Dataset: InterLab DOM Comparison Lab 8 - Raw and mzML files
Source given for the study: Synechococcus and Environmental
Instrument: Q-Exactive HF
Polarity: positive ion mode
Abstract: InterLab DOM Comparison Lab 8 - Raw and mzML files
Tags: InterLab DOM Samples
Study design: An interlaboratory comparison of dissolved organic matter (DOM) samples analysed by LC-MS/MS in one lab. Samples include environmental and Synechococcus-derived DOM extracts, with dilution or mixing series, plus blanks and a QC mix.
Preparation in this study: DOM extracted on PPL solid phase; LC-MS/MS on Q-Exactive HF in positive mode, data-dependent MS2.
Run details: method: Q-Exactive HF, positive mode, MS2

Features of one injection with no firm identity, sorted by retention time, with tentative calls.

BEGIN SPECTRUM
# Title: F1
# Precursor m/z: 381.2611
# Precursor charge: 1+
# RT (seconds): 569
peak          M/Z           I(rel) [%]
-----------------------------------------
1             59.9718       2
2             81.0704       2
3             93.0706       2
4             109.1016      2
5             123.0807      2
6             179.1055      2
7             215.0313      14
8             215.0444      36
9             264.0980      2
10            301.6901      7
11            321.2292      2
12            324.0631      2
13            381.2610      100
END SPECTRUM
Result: The ion is C20H38NaO5+. Another ion of the same compound would help confirm this.

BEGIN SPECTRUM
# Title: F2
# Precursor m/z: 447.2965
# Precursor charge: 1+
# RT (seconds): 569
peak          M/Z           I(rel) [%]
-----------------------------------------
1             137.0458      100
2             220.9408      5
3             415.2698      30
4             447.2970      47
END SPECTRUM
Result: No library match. Formula candidates: C24H39N4O4+ (74% of fragment height). Low-mass fragments fit 137.0458 C5H5N4O+.

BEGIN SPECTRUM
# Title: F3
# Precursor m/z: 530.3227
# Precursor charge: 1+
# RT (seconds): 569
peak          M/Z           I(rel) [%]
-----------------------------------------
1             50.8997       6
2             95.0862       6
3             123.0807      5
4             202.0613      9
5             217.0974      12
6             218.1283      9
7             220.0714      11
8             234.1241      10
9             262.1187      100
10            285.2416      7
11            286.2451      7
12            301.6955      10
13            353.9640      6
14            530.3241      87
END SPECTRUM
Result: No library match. Formula: undetermined. Low-mass fragments fit 123.0807 C8H11O+, 95.0862 C7H11+.

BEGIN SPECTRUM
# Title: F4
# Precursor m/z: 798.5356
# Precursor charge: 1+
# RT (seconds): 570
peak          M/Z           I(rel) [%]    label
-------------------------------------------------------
1             206.1177      4             C12H16NO2+
2             218.2597      10
3             218.2731      21
4             288.1952      25
5             306.2063      17            C18H28NO3+
6             313.2734      22            C19H37O3+
7             362.2333      7             C21H32NO4+
8             380.2425      17
9             618.4724      100           C37H64NO6+
10            636.4830      6             C37H66NO7+
11            780.5247      19            C43H74NO11+
12            798.5324      7             precursor
END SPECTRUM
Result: Ion formula probably C43H76NO12+.

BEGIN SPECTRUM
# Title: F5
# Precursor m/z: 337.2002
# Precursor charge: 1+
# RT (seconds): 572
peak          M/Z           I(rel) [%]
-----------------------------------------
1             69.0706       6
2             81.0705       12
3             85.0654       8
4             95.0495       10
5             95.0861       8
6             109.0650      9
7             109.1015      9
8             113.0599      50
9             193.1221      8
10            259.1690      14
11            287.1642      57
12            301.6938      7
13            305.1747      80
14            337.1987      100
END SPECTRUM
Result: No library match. Formula candidates: C19H29O5+ (82% of fragment height). Under C19H29O5+: main product ions: 305.1747 C18H25O4+, 287.1642 C18H23O3+, 259.1690 C17H23O2+, 193.1221 C12H17O2+, 113.0599 C6H9O2+, 109.1015 C8H13+, 109.0650 C7H9O+, 95.0861 C7H11+, 95.0495 C6H7O+, 85.0654 C5H9O+, 81.0705 C6H9+, 69.0706 C5H9+. Losses from the precursor: CH4O to 305.1747.

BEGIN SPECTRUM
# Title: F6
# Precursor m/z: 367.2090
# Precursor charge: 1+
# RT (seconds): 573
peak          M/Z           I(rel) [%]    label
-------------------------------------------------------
1             61.9078       3
2             81.0705       3             C6H9+
3             93.0704       3             C7H9+
4             121.1012      4             C9H13+
5             131.0858      4             C10H11+
6             151.1115      3             C10H15O+
7             155.1065      8             C9H15O2+
8             165.0545      13            C9H9O3+
9             165.0617      3
10            223.2051      3             C15H27O+
11            251.1475      3
12            269.2115      4             C16H29O3+
13            331.1886      7
14            367.2092      100           precursor
END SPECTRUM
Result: Ion formula probably C18H32NaO6+. Another ion of the same compound would help confirm this.

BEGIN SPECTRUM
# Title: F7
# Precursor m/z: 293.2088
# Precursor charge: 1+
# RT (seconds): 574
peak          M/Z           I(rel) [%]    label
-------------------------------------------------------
1             67.0548       7             C5H7+
2             81.0704       14            C6H9+
3             93.0701       6             C7H9+
4             95.0860       14            C7H11+
5             107.0856      6             C8H11+
6             109.1013      9             C8H13+
7             121.1013      5             C9H13+
8             133.1009      5             C10H13+
9             151.1115      6             C10H15O+
10            216.8893      8
11            216.9025      24
12            257.1895      6
13            275.2007      14
14            293.2088      100           precursor
END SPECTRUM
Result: The ion is C16H30NaO3+. Another ion of the same compound would help confirm this.

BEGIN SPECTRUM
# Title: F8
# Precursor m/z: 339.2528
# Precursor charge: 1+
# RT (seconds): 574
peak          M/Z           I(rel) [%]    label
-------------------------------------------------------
1             81.0705       12            C6H9+
2             95.0859       14            C7H11+
3             107.0859      10            C8H11+
4             109.0651      10            C7H9O+
5             165.1275      18            C11H17O+
6             216.2753      41
7             261.1855      10            C17H25O2+
8             261.2216      15            C18H29O+
9             289.1792      18
10            289.2159      76            C19H29O2+
11            307.1900      10
12            307.2256      15
13            321.2422      100           C20H33O3+
14            339.2511      31            precursor
END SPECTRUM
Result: Ion C20H35O4+, likely [M+H]+ of C20H34O4; structure open.
